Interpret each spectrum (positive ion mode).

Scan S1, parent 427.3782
strong (>30%): 101.0597 [C5H9O2+] 111.0440 [C6H7O2+] 129.0545 [C6H9O3+]
medium (5-30%): 147.0648 [C6H11O4+] 366.8407 384.8524 385.8480
weak (<5%): 91.9992 268.2350 295.3391
Assignment: Likely formula C26H50O4 ([M+H]+, ion C26H51O4+). Likely class: Fatty Acyls. RT 0.7 min.
Possible structures for C26H50O4 [M+H]+ (probability): bis(8-methylnonyl) hexanedioate, CC(C)CCCCCCCOC(=O)CCCCC(=O)OCCCCCCCC(C)C 21%; didecyl hexanedioate, CCCCCCCCCCOC(=O)CCCCC(=O)OCCCCCCCCCC 8%; bis(5-methyl-2-propan-2-ylhexyl) hexanedioate, CC(C)CCC(COC(=O)CCCCC(=O)OCC(CCC(C)C)C(C)C)C(C)C 3%; none of these 68%

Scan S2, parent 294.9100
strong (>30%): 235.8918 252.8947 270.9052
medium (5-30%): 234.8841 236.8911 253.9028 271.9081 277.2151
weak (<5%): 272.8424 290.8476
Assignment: Reads as inorganic or metal-containing ion. RT 0.9 min.

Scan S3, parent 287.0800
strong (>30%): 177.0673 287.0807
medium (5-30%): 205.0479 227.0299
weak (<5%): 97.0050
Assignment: Candidate ion formulas, none certain: C9H21O6P2+ (59% of fragment height). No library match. RT 1.2 min.

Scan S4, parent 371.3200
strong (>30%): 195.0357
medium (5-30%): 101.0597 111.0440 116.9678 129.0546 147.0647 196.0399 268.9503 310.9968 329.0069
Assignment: Low-mass fragments fit 129.0546 C6H9O3+, 111.0440 C6H7O2+, 101.0597 C5H9O2+. No formula scored well. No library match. RT 1.2 min.

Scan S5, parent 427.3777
strong (>30%): 101.0597 [C5H9O2+] 111.0441 [C6H7O2+] 129.0546 [C6H9O3+]
medium (5-30%): 147.0647 [C6H11O4+] 269.2150
weak (<5%): 106.8464 137.1672 314.3661 365.3595 392.1848
Assignment: Likely formula C26H50O4 ([M+H]+, ion C26H51O4+). Likely class: Fatty Acyls. RT 1.7 min.
Possible structures for C26H50O4 [M+H]+ (probability): bis(8-methylnonyl) hexanedioate, CC(C)CCCCCCCOC(=O)CCCCC(=O)OCCCCCCCC(C)C 21%; didecyl hexanedioate, CCCCCCCCCCOC(=O)CCCCC(=O)OCCCCCCCCCC 8%; bis(5-methyl-2-propan-2-ylhexyl) hexanedioate, CC(C)CCC(COC(=O)CCCCC(=O)OCC(CCC(C)C)C(C)C)C(C)C 3%; none of these 68%

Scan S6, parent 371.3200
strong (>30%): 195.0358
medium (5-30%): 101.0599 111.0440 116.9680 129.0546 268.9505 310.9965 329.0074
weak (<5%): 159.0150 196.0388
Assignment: Low-mass fragments fit 129.0546 C6H9O3+, 111.0440 C6H7O2+, 101.0599 C5H9O2+. No formula scored well. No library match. RT 2.3 min.

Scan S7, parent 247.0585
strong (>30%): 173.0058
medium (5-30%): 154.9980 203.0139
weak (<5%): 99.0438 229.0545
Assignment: Composition C6H16O8P+; not identified further. A better scan would help confirm this. Much of the strong signal is not assigned to this ion. RT 2.7 min.

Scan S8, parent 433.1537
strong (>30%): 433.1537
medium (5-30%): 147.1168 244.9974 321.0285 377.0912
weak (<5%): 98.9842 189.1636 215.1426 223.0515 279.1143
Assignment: Precursor loses C4H8 to 377.0912. Low-mass fragments fit 147.1168 C11H15+. Candidate ion formulas, none certain: C19H31O7P2+ (100% of fragment height). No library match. RT 3.0 min.

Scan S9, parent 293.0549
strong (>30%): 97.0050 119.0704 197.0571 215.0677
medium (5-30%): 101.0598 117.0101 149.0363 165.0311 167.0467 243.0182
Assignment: Low-mass fragments fit 119.0704 C5H11O3+, 101.0598 C5H9O2+. Candidate ion formulas, none certain: C7H19O8P2+ (100% of fragment height). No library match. RT 3.1 min.

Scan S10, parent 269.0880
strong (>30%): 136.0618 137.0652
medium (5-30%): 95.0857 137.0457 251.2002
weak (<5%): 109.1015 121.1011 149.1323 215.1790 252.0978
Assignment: Composition C10H13N4O5+; not identified further. A better scan would help confirm this. RT 3.1 min.

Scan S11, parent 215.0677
strong (>30%): 97.0051 [CH6O3P+] 119.0704 [C5H11O3+ loss of CH5O3P]
medium (5-30%): 101.0599 [C5H9O2+] 137.0809 165.0311 [C5H10O4P+ loss of CH6O2] 215.0696 [C6H16O6P+ precursor]
Assignment: Tentative composition C6H16O6P+. Likely class: Organic phosphonic acids and derivatives. RT 3.2 min.

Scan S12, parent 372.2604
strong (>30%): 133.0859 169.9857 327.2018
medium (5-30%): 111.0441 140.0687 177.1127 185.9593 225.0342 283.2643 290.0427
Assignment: Low-mass fragments fit 133.0859 C6H13O3+, 111.0441 C6H7O2+. No formula scored well. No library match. RT 3.3 min.

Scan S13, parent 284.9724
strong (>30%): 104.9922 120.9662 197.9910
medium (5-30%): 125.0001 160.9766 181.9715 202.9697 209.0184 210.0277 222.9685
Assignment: Reads as inorganic or metal-containing ion. RT 3.5 min.

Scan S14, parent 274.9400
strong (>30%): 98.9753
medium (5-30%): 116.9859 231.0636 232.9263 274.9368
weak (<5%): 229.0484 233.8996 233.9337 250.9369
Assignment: Reads as inorganic or metal-containing ion. RT 3.6 min.

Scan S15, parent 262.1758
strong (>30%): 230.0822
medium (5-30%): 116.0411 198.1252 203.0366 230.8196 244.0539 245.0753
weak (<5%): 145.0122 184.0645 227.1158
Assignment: Tentative composition C11H24N3O4+. A better scan would help confirm this. Much of the strong signal is not assigned to this ion. RT 3.7 min.

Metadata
Organism: Mus musculus
Instrument: LTQ Orbitrap Velos
Study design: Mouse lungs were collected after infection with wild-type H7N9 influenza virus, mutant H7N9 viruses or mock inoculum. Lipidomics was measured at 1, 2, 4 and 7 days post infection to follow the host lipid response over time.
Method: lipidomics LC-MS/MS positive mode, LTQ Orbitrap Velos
Material: lung
Time: 2 days
Project: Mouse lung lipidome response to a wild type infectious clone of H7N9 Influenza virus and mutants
Tags: omics, lipidomics, H7N9
Repository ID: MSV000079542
